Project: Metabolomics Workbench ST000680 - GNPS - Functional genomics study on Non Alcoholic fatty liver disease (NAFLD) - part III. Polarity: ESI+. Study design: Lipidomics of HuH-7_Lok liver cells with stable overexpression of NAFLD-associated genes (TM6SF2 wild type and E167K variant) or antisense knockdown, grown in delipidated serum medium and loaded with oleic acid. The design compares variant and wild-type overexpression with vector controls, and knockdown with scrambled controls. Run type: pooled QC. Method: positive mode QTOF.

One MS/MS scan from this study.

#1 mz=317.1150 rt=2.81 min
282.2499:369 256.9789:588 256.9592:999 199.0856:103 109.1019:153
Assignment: Ion formula probably C16H22KO4+. Another ion of the same compound would help confirm this.
